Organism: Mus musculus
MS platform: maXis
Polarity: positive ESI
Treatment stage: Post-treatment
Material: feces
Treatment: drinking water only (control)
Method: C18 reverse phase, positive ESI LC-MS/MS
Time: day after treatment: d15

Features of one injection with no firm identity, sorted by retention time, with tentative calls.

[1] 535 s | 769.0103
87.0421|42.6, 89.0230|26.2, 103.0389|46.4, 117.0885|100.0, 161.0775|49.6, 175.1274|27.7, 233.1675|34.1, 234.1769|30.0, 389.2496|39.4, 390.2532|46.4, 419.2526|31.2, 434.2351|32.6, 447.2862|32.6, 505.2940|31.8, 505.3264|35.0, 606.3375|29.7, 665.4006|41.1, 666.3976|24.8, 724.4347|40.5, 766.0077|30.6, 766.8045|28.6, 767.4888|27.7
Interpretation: Small ions: 103.0389 C4H7O3+, 89.0230 C3H5O3+.

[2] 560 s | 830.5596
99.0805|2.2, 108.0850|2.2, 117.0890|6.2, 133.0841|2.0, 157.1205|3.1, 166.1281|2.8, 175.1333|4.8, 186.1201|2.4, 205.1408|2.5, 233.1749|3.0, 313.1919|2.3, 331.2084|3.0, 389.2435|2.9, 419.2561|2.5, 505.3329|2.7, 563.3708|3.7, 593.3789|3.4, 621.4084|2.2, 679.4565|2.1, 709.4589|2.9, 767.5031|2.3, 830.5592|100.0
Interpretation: Not annotated.

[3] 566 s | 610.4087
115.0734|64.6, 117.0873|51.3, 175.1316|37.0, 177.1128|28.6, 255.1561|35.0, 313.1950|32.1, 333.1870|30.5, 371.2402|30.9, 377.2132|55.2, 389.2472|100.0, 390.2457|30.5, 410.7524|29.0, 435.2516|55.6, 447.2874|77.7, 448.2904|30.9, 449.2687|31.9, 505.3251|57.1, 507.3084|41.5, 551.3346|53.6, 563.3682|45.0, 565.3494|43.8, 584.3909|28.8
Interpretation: Precursor loses C2H7N to 565.3494, C3H9N to 551.3346.

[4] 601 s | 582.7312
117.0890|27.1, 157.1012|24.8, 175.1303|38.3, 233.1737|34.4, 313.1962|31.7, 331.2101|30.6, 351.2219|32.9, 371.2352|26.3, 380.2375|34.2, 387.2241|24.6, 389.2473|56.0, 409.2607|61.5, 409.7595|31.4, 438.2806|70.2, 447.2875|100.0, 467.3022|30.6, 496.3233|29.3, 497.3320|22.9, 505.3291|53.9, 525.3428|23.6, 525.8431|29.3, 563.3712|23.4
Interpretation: Small ions: 157.1012 C12H13+.

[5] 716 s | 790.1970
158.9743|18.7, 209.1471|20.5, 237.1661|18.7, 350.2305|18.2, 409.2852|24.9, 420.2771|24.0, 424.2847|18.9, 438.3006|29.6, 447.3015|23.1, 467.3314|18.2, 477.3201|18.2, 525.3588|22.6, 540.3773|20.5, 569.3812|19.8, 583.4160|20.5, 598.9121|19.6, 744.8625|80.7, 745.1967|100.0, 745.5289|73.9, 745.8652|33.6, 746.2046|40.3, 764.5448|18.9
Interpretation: Precursor loses CO2 to 746.2046.

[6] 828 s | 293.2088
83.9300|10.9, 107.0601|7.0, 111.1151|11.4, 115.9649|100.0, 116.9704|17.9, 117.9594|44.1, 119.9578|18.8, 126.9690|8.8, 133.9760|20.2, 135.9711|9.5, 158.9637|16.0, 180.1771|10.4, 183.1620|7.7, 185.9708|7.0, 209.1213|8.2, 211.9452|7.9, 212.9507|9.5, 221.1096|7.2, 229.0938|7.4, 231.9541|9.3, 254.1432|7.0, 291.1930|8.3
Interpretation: No annotation.
